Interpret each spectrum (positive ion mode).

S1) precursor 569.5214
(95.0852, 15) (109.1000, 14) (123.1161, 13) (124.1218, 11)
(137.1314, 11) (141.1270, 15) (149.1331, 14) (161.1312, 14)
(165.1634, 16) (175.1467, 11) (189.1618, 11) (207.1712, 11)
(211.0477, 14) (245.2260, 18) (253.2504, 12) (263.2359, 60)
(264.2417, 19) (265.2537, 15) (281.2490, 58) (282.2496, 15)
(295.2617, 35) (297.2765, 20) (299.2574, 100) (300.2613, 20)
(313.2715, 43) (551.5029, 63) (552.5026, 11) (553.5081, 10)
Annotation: By mass alone: 165.1634 C12H21+, 137.1314 C10H17+, 123.1161 C9H15+, 95.0852 C7H11+. Formula: undetermined. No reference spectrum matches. It comes off at 10.0 min.

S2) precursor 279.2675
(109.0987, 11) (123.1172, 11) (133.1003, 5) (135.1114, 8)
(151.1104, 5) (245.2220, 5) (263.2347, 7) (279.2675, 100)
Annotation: Ion formula probably C19H35O+. This ion alone may not settle the call. It comes off at 10.0 min.

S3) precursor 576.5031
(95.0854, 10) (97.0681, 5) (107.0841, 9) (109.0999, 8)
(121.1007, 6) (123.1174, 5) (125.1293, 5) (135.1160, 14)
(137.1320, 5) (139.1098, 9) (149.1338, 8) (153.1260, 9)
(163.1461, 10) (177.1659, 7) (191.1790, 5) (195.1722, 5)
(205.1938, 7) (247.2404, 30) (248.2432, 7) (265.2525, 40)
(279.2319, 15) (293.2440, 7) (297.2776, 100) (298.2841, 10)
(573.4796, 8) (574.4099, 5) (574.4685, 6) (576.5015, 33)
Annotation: By mass alone: 137.1320 C10H17+, 135.1160 C10H15+, 123.1174 C9H15+, 121.1007 C9H13+, 95.0854 C7H11+. Formula: undetermined. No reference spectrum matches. It comes off at 10.3 min.

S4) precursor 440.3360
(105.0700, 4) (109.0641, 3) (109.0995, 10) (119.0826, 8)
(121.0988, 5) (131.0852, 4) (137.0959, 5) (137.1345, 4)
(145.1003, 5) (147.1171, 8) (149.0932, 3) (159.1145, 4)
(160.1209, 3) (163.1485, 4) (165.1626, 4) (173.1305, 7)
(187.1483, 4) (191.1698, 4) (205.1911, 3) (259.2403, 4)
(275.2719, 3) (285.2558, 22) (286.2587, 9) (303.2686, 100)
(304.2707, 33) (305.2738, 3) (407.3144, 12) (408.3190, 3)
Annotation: Assigned ions: 303.2686 C21H35O+, 147.1171 C11H15+, 145.1003 C11H13+, 137.0959 C9H13O+, 131.0852 C10H11+, 105.0700 C8H9+. Ion formula probably C25H46NO5+. Class: Prenol lipids. It comes off at 10.4 min.

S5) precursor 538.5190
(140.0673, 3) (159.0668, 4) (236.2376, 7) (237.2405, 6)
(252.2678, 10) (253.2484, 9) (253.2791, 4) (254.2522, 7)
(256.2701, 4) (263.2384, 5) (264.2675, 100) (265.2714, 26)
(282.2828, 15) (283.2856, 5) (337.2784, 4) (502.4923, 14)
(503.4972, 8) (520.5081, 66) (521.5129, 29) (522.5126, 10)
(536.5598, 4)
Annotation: Neutral losses: H2O to 520.5081. Ion formula probably C34H68NO3+. The call may need more than this one scan. It comes off at 10.4 min.

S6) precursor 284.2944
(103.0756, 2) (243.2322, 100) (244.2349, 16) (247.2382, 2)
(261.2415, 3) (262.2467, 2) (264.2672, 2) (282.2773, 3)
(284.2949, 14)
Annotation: Composition C18H38NO+; not identified further. Much of the strong signal is not assigned to this ion. It comes off at 10.5 min.

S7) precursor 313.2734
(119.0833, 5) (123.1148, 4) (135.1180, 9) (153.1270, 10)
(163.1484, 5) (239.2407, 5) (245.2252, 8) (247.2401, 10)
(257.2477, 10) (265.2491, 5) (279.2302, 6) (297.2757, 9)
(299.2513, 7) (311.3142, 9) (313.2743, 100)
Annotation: Main product ions: 247.2401 C18H31+, 153.1270 C10H17O+. Likely formula C19H36O3 ([M+H]+, ion C19H37O3+). It comes off at 10.9 min.

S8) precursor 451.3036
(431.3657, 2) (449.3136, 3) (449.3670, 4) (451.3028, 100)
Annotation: Ion formula probably C24H44NaO6+. It comes off at 11.2 min.

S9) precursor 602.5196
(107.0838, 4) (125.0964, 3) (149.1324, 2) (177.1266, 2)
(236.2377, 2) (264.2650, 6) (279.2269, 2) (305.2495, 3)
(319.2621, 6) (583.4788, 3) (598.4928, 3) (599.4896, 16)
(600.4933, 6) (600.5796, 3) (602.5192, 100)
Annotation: By mass alone: 149.1324 C11H17+, 125.0964 C8H13O+. Formula: undetermined. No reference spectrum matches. It comes off at 11.4 min.

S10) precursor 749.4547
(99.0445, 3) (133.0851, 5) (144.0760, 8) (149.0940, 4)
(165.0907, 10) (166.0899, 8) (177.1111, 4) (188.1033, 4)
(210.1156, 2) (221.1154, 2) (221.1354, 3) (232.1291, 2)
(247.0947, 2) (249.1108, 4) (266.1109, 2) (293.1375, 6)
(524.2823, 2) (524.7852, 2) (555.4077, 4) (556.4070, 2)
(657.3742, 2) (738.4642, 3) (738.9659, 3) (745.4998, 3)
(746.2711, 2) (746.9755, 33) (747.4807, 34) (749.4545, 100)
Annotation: By mass alone: 144.0760 C5H10N3O2+, 99.0445 C5H7O2+. Formula: undetermined. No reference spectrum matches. It comes off at 11.6 min.

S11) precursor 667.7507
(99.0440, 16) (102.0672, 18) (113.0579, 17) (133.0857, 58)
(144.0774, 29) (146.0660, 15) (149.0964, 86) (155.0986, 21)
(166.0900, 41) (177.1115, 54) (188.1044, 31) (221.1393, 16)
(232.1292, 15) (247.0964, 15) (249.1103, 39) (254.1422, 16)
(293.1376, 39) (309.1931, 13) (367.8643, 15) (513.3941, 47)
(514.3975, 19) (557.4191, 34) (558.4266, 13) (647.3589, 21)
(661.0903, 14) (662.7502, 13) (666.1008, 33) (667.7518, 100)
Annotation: By mass alone: 149.0964 C10H13O+, 99.0440 C5H7O2+. Formula: undetermined. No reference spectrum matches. It comes off at 11.9 min.

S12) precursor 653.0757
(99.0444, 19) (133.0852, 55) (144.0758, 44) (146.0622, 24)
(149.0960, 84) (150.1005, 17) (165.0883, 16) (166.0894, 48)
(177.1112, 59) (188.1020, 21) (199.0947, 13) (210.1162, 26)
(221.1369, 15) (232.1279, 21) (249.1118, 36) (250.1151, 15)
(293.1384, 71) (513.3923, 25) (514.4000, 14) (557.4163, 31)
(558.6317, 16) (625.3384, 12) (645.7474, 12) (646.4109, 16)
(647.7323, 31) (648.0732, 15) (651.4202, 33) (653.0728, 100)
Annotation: By mass alone: 149.0960 C10H13O+, 144.0758 C5H10N3O2+, 99.0444 C5H7O2+. Formula: undetermined. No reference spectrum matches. It comes off at 11.9 min.

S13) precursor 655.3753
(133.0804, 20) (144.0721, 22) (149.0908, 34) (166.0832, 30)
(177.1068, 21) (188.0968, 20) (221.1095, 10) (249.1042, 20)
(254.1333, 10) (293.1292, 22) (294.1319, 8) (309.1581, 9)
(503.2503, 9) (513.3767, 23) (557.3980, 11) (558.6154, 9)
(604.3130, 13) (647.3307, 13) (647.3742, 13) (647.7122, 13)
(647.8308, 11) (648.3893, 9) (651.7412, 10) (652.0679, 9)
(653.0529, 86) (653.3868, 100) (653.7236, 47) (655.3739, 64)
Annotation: Neutral losses: H3PO4 to 557.3980. By mass alone: 149.0908 C5H13N2O3+. Formula: undetermined. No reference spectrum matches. It comes off at 11.9 min.

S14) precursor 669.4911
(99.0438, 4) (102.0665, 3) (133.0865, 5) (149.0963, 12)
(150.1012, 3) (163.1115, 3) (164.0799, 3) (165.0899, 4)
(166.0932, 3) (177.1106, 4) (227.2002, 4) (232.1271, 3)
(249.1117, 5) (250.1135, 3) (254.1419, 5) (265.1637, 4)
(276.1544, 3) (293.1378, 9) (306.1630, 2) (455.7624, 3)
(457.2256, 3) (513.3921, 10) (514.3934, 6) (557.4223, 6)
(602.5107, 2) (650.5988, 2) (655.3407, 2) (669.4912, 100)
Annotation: Likely formula C36H70O9 ([M+Na]+, ion C36H70NaO9+). This ion alone may not settle the call. It comes off at 12.3 min.

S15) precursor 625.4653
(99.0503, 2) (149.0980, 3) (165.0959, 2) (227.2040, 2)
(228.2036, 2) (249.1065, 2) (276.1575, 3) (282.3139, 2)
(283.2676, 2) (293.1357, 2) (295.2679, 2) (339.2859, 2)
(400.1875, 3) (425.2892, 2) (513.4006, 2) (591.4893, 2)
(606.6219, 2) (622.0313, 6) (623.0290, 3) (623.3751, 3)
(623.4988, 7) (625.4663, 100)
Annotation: Composition C34H66NaO8+; not identified further. This ion alone may not settle the call. It comes off at 12.3 min.

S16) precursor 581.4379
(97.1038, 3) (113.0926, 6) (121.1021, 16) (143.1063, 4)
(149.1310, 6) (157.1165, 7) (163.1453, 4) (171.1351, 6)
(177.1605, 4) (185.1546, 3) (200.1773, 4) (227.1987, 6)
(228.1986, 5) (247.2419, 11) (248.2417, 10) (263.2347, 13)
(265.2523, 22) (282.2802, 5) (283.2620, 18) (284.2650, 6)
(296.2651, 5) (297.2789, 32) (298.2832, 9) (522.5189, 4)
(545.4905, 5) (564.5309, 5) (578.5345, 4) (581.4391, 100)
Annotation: Formula: undetermined. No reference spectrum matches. It comes off at 12.4 min.

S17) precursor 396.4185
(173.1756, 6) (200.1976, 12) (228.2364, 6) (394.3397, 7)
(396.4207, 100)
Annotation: Ion formula probably C26H54NO+. It comes off at 12.7 min.

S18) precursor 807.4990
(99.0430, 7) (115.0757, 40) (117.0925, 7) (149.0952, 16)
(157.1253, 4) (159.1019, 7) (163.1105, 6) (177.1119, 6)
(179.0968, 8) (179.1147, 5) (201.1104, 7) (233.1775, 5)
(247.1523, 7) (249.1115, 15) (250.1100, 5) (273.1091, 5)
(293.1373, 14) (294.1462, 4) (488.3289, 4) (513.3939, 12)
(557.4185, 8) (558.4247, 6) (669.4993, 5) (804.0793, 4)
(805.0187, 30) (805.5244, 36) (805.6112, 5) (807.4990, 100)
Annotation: By mass alone: 159.1019 C8H15O3+, 115.0757 C6H11O2+. Formula: undetermined. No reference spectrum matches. It comes off at 12.7 min.

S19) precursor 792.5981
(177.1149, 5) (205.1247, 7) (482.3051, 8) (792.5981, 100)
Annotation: Probably HexCer 38:2;O3, C44H83NO9, as [M+Na]+. This ion alone may not settle the call. It comes off at 13.1 min.

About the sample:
Sample origin: Homo sapiens
Instrument: maXis
Study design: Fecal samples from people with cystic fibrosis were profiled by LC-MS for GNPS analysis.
Clinical group: cystic fibrosis
Material: feces
Study: CF Fecal study
